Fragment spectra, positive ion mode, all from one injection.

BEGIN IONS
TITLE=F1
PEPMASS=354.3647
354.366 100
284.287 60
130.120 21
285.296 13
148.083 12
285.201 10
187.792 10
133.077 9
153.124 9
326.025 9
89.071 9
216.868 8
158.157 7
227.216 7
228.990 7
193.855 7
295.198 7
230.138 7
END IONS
Not annotated. tR 13.0 min.

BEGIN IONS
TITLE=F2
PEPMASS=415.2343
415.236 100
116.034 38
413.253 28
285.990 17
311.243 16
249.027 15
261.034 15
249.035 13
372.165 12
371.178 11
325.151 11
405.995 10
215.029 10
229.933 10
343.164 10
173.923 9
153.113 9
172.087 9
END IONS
No confident match or formula. tR 15.4 min.

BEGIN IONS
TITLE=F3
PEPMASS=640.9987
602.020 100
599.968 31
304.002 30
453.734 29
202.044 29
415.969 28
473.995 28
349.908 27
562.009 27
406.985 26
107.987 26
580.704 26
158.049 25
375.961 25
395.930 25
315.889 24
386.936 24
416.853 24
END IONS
Best ion formula, uncertain: C22H19BrN8NaO5S2+. Estimated probability 0.57. tR 0.6 min.
Peak assignments: 107.987 = C3H3NNaS+; 599.968 = C20H16BrN7NaO5S2+ (loss of C2H3N)

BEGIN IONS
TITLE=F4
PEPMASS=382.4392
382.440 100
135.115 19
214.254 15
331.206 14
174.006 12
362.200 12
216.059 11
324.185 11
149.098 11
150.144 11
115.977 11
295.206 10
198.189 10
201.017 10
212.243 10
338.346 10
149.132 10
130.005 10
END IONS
Best ion formula, uncertain: C26H56N+. Some main peaks are unassigned, so the spectrum may be mixed. tR 11.7 min.

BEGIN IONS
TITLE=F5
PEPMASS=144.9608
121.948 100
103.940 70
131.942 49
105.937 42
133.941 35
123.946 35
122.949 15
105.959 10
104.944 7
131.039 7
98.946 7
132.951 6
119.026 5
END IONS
Reads as inorganic or metal-containing ion. Estimated probability 0.80. tR 15.7 min.

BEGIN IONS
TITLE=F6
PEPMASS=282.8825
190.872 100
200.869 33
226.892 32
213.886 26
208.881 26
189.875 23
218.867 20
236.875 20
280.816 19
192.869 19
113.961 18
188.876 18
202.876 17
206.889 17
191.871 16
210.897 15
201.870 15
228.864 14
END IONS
Reads as inorganic or metal-containing ion. This scan alone may not settle the call. Estimated probability 0.78. tR 16.4 min.

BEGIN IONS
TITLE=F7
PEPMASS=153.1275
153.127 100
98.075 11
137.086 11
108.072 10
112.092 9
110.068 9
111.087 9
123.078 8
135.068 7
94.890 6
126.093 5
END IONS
Best ion formula, uncertain: C10H17O+. tR 14.5 min.

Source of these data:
Instrument: maXis
Study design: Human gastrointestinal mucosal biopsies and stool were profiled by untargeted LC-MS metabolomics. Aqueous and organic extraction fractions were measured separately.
Sample metadata: run type: blank; method: aqueous extract, maXis
Project: Human dataset
